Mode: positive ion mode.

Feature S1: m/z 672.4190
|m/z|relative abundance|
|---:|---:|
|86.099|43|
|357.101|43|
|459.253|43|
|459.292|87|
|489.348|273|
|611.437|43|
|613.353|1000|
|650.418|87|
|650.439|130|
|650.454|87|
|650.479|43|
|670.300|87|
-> Tentative composition C33H64NNaO9P+. tR 159 s.

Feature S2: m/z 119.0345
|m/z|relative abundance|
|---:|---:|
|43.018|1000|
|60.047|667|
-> Tentative composition C5H3N4+. This ion alone may not settle the call. Much of the strong signal is not assigned to this ion. tR 159 s.

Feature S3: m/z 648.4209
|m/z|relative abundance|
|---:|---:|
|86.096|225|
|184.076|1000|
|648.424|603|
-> Likely the lipid PS 27:0 (C33H64NO10P, [M+H-H2O]+). Confidence 0.71. tR 159 s.
Annotated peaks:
86.096 = C5H12N+
184.076 = C12H10NO+
648.424 = C33H63NO9P+ (precursor)

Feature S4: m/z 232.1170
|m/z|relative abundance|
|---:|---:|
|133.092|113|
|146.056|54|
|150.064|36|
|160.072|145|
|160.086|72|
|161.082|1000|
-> Tentatively bis-tris, OCCN(CCO)C(CO)(CO)CO (C8H19NO5, [M+Na]+). Class: Organonitrogen compounds. This ion alone may not settle the call. Confidence 0.65. The spectrum may be mixed. tR 160 s.
Annotated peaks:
161.082 = C7H13O4+ (CH6NNaO lost)

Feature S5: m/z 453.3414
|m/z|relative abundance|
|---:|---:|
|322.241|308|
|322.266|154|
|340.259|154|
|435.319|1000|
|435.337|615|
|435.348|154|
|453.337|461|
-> Tentative composition C24H45N4O4+. This scan alone may not settle the call. tR 160 s.

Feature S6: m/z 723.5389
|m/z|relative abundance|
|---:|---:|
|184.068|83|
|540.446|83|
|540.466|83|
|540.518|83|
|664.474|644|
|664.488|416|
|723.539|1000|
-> Ion C39H77N2NaO6P+, likely [M+Na]+ of C39H77N2O6P; structure open. Class: Sphingolipids. This scan alone may not settle the call. Confidence 0.78. tR 160 s.

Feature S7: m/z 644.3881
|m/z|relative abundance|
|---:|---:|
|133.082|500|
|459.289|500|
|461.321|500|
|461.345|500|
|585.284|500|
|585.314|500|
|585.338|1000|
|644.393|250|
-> Likely the lipid PC 23:1;O (C31H60NO9P, [M+Na]+). This ion alone may not settle the call. Confidence 0.75. The spectrum may be mixed. tR 161 s.
Annotated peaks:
585.314 = C28H51NaO9P+ (C3H9N lost)
644.393 = C31H60NNaO9P+ (precursor)

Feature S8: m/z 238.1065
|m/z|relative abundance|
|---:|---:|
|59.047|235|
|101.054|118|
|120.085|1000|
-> Composition C12H16NO4+; not identified further. This scan alone may not settle the call. Much of the strong signal is not assigned to this ion. The spectrum may be mixed. tR 161 s.

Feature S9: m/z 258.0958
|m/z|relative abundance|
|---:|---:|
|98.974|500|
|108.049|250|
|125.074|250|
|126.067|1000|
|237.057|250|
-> Composition C9H17NNaO6+; not identified further. This ion alone may not settle the call. tR 161 s.

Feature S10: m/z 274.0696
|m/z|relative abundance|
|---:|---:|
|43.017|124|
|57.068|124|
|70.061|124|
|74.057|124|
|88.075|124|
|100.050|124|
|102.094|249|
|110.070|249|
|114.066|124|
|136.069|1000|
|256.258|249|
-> Small ions: 88.075 C4H10NO+, 57.068 C4H9+, 43.017 C2H3O+. The spectrum may be mixed. tR 162 s.

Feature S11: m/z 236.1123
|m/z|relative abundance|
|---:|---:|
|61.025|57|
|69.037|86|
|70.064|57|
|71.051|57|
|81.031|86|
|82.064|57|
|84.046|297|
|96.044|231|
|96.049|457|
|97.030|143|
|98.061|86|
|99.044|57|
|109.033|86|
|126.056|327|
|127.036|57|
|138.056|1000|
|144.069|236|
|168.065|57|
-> Composition C9H18NO6+; not identified further. This scan alone may not settle the call. tR 162 s.

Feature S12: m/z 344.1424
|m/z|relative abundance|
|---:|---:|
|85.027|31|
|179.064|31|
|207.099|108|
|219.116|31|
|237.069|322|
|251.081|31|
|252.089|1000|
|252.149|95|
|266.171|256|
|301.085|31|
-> Candidate ion formulas, none certain: C18H22N3O2S+ (81% of fragment height). The first would be C18H21N3O2S as [M+H]+. Under C18H22N3O2S+: fragment formulas: 252.149 C16H18N3+, 237.069 C11H13N2O2S+. tR 162 s.

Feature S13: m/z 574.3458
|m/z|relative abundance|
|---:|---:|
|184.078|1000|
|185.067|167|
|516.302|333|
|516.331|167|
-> Tentative composition C27H54NNaO8P+. This ion alone may not settle the call. tR 162 s.

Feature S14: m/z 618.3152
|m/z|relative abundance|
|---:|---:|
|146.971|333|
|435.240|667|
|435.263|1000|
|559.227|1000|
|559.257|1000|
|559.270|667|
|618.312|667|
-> Tentative composition C28H54KNO9P+. This ion alone may not settle the call. Confidence 0.79. tR 162 s.
Annotated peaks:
435.240 = C23H41KO3P+
618.312 = C28H54KNO9P+ (precursor)

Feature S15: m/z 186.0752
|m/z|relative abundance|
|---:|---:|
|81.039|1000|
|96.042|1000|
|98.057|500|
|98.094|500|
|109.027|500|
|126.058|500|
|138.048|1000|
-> Tentative composition C8H12NO4+. This ion alone may not settle the call. Much of the strong signal is not assigned to this ion. tR 163 s.

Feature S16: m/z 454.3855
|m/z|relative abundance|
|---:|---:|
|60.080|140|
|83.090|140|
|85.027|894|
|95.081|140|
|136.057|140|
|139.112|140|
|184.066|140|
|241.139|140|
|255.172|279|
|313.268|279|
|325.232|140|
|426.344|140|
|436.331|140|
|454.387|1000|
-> Tentative composition C27H52NO4+. This scan alone may not settle the call. tR 164 s.

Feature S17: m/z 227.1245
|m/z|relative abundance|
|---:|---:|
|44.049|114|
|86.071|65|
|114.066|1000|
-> Composition C8H15N6O2+; not identified further. Confidence 0.96. tR 164 s.
Annotated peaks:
44.049 = C2H6N+
86.071 = C3H8N3+
114.066 = C4H8N3O+

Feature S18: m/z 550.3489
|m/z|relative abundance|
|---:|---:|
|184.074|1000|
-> Tentative composition C27H53NO8P+. Confidence 0.64. tR 164 s.

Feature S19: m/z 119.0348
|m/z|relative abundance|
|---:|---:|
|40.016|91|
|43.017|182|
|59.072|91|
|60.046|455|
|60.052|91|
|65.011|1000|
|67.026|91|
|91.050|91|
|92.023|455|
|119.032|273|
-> Tentative composition C5H3N4+. Much of the strong signal is not assigned to this ion. tR 165 s.

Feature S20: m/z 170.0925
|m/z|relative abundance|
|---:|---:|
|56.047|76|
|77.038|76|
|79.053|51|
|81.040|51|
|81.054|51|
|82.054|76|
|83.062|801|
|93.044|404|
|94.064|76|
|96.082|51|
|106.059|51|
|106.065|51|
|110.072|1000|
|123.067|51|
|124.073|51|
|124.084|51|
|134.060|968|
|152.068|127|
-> Mass differences fit C2H4O2 to 110.072. Small ions: 83.062 C4H7N2+. tR 165 s.

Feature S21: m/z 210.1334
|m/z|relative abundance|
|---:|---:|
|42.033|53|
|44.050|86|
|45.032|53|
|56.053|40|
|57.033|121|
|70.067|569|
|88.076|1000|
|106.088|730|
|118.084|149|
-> Tentative composition C8H20NO5+. This scan alone may not settle the call. Much of the strong signal is not assigned to this ion. tR 165 s.

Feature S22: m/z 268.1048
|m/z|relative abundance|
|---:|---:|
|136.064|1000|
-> Composition C10H14N5O4+; not identified further. This scan alone may not settle the call. Confidence 0.96. tR 165 s.
Candidates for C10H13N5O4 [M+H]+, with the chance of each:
2-(hydroxymethyl)-5-(2-imino-1H-purin-9-yl)oxolane-3,4-diol, N=c1nc2c(c[nH]1)ncn2C1OC(CO)C(O)C1O, p=8%
Adenosine, Nc1ncnc2c1ncn2C1OC(CO)C(O)C1O, p=5%
other, p=87%

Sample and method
Organism: Homo sapiens
MS platform: ABI Sciex 6600 TripleTOF
Sample: material: Cultured cells; genotype: wild type; strain: PLC/PRF/5 (PLC) hepatocellular carcinoma cell line; chromatography: HILIC; ACQUITY UPLC BEH Amide (100 x 2.1mm,1.7um)
Study: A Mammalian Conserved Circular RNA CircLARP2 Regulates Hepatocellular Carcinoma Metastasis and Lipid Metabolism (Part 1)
